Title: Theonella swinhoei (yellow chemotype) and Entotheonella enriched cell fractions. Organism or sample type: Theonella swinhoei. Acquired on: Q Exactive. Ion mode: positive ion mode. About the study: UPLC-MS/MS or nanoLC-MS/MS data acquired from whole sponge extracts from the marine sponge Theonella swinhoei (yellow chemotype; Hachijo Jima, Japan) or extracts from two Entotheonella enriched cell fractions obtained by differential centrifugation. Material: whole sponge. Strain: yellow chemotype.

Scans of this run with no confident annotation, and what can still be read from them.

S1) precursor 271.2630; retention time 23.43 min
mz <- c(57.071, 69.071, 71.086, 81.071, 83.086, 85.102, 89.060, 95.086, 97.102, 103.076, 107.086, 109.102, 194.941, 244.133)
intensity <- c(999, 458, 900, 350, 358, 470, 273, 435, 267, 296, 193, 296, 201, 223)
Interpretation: By mass alone: 103.076 C5H11O2+, 97.102 C7H13+, 89.060 C4H9O2+, 85.102 C6H13+, 83.086 C6H11+, 71.086 C5H11+, 69.071 C5H9+. Commonly read as 89.060 (polyethylene glycol unit), though other structures fit.

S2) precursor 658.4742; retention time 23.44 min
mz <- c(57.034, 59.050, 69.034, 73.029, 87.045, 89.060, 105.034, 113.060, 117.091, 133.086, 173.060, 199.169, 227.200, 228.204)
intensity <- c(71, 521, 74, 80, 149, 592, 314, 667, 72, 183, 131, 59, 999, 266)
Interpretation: By mass alone: 117.091 C6H13O2+, 113.060 C6H9O2+, 89.060 C4H9O2+, 87.045 C4H7O2+, 73.029 C3H5O2+, 69.034 C4H5O+, 59.050 C3H7O+. Commonly read as 89.060 (polyethylene glycol unit), though other structures fit.

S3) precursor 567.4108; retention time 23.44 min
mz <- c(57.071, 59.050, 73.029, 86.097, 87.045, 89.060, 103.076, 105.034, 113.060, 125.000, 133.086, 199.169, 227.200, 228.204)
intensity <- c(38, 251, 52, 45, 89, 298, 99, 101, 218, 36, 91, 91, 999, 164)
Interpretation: By mass alone: 113.060 C6H9O2+, 103.076 C5H11O2+, 89.060 C4H9O2+, 87.045 C4H7O2+, 73.029 C3H5O2+, 59.050 C3H7O+. Commonly read as 89.060 (polyethylene glycol unit), though other structures fit.

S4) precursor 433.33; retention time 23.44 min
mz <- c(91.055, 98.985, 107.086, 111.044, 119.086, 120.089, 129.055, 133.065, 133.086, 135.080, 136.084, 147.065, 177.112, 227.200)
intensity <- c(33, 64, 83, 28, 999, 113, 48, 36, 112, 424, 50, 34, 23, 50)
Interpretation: By mass alone: 119.086 C9H11+, 107.086 C8H11+.

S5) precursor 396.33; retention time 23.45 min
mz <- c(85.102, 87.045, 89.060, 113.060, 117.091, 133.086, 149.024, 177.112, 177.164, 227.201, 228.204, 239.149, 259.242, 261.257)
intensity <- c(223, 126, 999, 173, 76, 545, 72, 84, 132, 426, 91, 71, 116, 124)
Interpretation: By mass alone: 117.091 C6H13O2+, 113.060 C6H9O2+, 89.060 C4H9O2+, 87.045 C4H7O2+, 85.102 C6H13+. Commonly read as 89.060 (polyethylene glycol unit), though other structures fit.

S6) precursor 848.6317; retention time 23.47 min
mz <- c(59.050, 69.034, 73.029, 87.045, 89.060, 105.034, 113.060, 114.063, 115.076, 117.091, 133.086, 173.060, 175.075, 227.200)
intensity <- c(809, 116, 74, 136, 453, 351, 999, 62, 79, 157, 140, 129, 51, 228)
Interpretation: By mass alone: 117.091 C6H13O2+, 115.076 C6H11O2+, 113.060 C6H9O2+, 89.060 C4H9O2+, 87.045 C4H7O2+, 73.029 C3H5O2+, 69.034 C4H5O+, 59.050 C3H7O+. Commonly read as 89.060 (polyethylene glycol unit), though other structures fit.

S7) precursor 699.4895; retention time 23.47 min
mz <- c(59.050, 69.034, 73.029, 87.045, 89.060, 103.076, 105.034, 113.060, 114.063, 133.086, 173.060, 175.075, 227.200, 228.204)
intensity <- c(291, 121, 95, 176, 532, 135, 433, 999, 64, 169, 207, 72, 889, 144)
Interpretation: By mass alone: 113.060 C6H9O2+, 103.076 C5H11O2+, 89.060 C4H9O2+, 87.045 C4H7O2+, 73.029 C3H5O2+, 69.034 C4H5O+, 59.050 C3H7O+. Commonly read as 89.060 (polyethylene glycol unit), though other structures fit.

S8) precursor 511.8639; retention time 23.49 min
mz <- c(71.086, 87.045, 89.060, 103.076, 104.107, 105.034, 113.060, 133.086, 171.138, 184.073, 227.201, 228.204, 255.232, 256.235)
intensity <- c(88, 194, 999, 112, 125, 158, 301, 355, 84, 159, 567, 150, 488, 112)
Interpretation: By mass alone: 113.060 C6H9O2+, 104.107 C5H14NO+, 103.076 C5H11O2+, 89.060 C4H9O2+, 87.045 C4H7O2+, 71.086 C5H11+. Commonly read as 89.060 (polyethylene glycol unit), though other structures fit.

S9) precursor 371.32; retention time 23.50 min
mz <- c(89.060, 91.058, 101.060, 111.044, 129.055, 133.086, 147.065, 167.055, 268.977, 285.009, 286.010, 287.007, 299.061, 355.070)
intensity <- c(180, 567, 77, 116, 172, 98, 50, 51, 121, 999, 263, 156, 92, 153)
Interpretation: Likely siloxane background ion. (p = 0.95)

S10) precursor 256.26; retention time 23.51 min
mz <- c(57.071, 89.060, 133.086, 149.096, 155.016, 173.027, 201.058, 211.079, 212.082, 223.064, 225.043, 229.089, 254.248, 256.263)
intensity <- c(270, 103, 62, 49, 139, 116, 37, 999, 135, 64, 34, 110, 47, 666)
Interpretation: No annotation.

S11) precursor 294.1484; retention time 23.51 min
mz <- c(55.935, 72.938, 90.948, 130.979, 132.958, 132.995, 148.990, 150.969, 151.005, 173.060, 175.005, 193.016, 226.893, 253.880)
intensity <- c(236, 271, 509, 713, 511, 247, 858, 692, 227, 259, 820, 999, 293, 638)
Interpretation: No confident match or formula.

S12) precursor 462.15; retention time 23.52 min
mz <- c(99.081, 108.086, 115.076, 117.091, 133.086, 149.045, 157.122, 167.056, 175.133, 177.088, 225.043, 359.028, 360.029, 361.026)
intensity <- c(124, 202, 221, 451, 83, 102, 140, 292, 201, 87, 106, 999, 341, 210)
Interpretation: Likely siloxane background ion. (p = 0.95)

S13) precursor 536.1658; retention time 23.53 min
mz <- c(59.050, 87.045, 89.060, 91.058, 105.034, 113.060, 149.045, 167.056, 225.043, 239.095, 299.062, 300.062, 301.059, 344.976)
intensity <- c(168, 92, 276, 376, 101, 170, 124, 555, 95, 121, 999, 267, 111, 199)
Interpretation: By mass alone: 113.060 C6H9O2+, 89.060 C4H9O2+, 87.045 C4H7O2+, 59.050 C3H7O+. Commonly read as 89.060 (polyethylene glycol unit), though other structures fit.

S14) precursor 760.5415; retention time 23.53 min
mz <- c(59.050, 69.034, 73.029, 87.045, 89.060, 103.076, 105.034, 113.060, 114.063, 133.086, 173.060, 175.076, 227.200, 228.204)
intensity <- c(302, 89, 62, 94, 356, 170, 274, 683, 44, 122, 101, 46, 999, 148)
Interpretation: By mass alone: 113.060 C6H9O2+, 103.076 C5H11O2+, 89.060 C4H9O2+, 87.045 C4H7O2+, 73.029 C3H5O2+, 69.034 C4H5O+, 59.050 C3H7O+. Commonly read as 89.060 (polyethylene glycol unit), though other structures fit.

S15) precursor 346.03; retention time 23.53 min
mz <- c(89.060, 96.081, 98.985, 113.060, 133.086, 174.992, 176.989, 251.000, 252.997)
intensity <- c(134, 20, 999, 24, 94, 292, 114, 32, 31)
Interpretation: By mass alone: 89.060 C4H9O2+.
